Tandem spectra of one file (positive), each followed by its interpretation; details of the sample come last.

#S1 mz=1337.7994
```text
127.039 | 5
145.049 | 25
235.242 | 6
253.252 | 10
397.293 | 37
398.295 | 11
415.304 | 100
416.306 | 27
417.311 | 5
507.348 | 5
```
Best ion formula, uncertain: C64H121O28+. Retention 6.7 min.
Fragment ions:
  m/z 127.039 C6H7O3+
  m/z 145.049 C6H9O4+
  m/z 235.242 C17H31+
  m/z 253.252 C17H33O+

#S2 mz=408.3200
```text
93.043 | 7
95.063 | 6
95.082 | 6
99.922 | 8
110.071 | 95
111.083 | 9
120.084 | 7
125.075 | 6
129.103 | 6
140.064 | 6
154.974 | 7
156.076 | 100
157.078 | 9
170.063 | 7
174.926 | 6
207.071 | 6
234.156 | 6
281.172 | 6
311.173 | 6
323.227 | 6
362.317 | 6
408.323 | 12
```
Tentatively CCCCCCCCCCCCCCCCC(=O)NC(Cc1ncc[nH]1)C(=O)O or a related isomer (C23H41N3O3, [M+H]+). Likely class: Carboxylic acids and derivatives. Estimated probability 0.58. Retention 6.6 min.
Fragment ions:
  m/z 110.071 C5H8N3+
  m/z 129.103 C6H13N2O+
  m/z 156.076 C6H10N3O2+
  m/z 362.317 C22H40N3O+ loss of CH2O2
  m/z 408.323 precursor
Possible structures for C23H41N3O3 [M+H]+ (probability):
  CCCCCCCCCCCCCCCCC(=O)NC(Cc1ncc[nH]1)C(=O)O 0.22
  2-(heptadecanoylamino)-3-(1H-imidazol-5-yl)propanoic acid, CCCCCCCCCCCCCCCCC(=O)NC(Cc1cnc[nH]1)C(=O)O (in silico) 0.04
  none of these 0.74

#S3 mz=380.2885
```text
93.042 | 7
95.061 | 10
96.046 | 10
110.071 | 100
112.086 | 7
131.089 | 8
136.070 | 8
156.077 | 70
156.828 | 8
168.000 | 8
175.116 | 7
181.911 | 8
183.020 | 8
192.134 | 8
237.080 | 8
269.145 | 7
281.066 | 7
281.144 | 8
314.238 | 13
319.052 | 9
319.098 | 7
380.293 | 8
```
Ion C21H38N3O3+, likely [M+H]+ of C21H37N3O3; structure open. Likely class: Carboxylic acids and derivatives. Estimated probability 0.75. Retention 6.0 min.
Fragment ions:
  m/z 95.061 C5H7N2+
  m/z 96.046 C5H6NO+
  m/z 110.071 C5H8N3+
  m/z 112.086 C5H10N3+
  m/z 136.070 C3H10N3O3+
  m/z 156.077 C6H10N3O2+
  m/z 192.134 C7H18N3O3+ loss of C14H20
  m/z 380.293 precursor
Possible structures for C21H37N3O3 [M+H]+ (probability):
  His-C15:0, CCCCCCCCCCCCCCC(=O)NC(Cc1ncc[nH]1)C(=O)O 0.10
  none of these 0.90

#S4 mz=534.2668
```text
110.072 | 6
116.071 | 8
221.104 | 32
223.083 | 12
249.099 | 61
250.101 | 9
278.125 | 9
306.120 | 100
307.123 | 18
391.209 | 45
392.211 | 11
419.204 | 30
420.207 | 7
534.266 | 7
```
Ion C24H36N7O7+, likely [M+H]+ of C24H35N7O7; structure open. Likely class: Polypeptides. Estimated probability 0.78. Retention 2.8 min.
Fragment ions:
  m/z 110.072 C5H8N3+
  m/z 116.071 C5H10NO2+
  m/z 306.120 C13H16N5O4+
  m/z 534.266 precursor
Possible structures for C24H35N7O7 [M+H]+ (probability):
  CC(C)CC(NC(=O)CNC(=O)C(Cc1cnc[nH]1)NC(=O)C1CCC(=O)N1)C(=O)N1CCCC1C(=O)O (in silico) 0.08
  CCC(C)C(NC(=O)CNC(=O)C(Cc1cnc[nH]1)NC(=O)C1CCC(=O)N1)C(=O)N1CCCC1C(=O)O (in silico) 0.05
  none of these 0.87

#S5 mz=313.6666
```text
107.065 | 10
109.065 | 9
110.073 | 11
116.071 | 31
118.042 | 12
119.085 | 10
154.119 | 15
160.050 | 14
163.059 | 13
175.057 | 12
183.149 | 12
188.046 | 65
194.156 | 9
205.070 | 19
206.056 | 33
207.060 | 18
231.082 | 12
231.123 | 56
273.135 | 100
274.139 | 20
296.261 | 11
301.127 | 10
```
Unknown. Retention 5.0 min.

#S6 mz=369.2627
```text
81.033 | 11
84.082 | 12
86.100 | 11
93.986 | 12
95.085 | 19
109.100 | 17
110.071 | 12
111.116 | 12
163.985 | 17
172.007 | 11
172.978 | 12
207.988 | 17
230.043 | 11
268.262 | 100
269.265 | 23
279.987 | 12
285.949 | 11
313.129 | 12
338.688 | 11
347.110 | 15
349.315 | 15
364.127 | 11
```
By mass alone: 111.116 C8H15+, 84.082 C5H10N+. Retention 5.9 min.

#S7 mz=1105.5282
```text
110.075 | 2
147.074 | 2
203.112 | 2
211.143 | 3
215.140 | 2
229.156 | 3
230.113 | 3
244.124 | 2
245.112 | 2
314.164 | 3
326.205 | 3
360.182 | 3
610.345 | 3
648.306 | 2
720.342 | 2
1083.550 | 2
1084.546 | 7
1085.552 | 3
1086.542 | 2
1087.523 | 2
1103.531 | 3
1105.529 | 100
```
Precursor loses H2O to 1087.523. Retention 4.7 min.

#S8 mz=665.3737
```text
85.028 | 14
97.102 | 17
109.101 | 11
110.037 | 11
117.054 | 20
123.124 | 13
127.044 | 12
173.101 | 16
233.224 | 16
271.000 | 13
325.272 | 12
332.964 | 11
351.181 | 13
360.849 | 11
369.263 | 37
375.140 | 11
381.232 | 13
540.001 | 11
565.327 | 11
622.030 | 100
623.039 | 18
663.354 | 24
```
By mass alone: 117.054 C5H9O3+, 97.102 C7H13+. Retention 6.5 min.

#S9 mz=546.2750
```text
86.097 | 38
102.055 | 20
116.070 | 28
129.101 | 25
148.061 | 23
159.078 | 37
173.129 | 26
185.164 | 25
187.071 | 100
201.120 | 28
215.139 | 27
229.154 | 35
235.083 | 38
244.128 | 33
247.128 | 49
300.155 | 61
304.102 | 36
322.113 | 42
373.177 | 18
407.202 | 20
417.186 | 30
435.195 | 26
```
Ion C23H40N5O10+, likely [M+H]+ of C23H39N5O10; structure open. This scan alone may not settle the call. Estimated probability 0.92. Retention 2.2 min.
Fragment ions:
  m/z 86.097 C5H12N+
  m/z 102.055 C4H8NO2+
  m/z 116.070 C5H10NO2+
  m/z 159.078 C6H11N2O3+
  m/z 173.129 C8H17N2O2+
  m/z 185.164 C10H21N2O+
  m/z 187.071 C7H11N2O4+
  m/z 215.139 C10H19N2O3+
  m/z 229.154 C11H21N2O3+
  m/z 247.128 C10H19N2O5+
  m/z 300.155 C13H22N3O5+
  m/z 322.113 C12H20NO9+
  m/z 373.177 C20H25N2O5+ loss of C3H15N3O5
  m/z 417.186 C18H29N2O9+ loss of C5H11N3O
  m/z 435.195 C18H31N2O10+ loss of C5H9N3

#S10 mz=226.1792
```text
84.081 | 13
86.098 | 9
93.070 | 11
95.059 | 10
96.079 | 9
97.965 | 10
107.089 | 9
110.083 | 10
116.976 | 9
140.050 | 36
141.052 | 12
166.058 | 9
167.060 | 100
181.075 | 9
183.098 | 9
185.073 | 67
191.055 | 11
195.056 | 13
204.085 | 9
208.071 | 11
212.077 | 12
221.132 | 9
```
By mass alone: 86.098 C5H12N+, 84.081 C5H10N+. Retention 4.7 min.

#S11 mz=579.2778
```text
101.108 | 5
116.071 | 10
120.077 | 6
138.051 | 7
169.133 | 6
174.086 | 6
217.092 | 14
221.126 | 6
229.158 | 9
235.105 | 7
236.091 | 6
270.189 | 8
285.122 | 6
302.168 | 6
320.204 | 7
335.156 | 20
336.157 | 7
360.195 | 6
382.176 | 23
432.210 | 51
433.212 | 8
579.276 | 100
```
By mass alone: 116.071 C5H10NO2+, 101.108 C5H13N2+. Retention 5.1 min.

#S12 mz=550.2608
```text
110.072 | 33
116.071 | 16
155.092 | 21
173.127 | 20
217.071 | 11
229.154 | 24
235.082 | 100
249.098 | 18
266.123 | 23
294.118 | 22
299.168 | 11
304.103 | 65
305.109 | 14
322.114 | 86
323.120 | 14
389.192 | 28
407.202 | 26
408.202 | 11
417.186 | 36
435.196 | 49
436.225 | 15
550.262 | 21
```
Ion C24H36N7O8+, likely [M+H]+ of C24H35N7O8; structure open. This scan alone may not settle the call. Estimated probability 0.75. Retention 2.2 min.
Fragment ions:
  m/z 110.072 C5H8N3+
  m/z 116.071 C5H10NO2+
  m/z 155.092 C6H11N4O+
  m/z 229.154 C11H21N2O3+
  m/z 435.196 C19H27N6O6+ loss of C5H9NO2
  m/z 550.262 precursor

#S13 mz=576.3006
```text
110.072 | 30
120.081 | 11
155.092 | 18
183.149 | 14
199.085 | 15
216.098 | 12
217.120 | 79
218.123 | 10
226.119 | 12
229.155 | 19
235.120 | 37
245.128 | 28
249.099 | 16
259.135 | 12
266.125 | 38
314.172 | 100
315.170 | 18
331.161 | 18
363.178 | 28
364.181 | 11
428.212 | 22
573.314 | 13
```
Best ion formula, uncertain: C26H43N5NaO8+. This ion alone may not settle the call. Estimated probability 0.58. Retention 3.2 min.
Fragment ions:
  m/z 110.072 C5H8N3+
  m/z 120.081 C8H10N+

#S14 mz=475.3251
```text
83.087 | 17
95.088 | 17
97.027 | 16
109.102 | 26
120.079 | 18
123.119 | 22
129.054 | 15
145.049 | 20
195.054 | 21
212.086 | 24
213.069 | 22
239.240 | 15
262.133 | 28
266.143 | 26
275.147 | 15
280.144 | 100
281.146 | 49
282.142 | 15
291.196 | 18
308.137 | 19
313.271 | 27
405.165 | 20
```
Precursor loses C6H10O5 to 313.271. By mass alone: 109.102 C8H13+, 95.088 C7H11+, 83.087 C6H11+. Retention 6.4 min.

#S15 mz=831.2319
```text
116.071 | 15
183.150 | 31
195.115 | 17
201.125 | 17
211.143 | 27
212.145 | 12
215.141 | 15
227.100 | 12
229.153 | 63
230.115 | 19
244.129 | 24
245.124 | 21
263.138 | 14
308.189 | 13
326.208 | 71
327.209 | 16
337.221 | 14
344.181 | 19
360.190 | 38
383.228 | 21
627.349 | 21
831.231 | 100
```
By mass alone: 116.071 C5H10NO2+. Retention 4.2 min.

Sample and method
Source given for the study: environmental samples
Acquired on: maXis
Preparation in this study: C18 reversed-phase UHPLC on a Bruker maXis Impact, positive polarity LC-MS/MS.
Setting: cave
Material: bacterial isolate
Dataset: Cave Bacteria Metabolic Profiling
Accession: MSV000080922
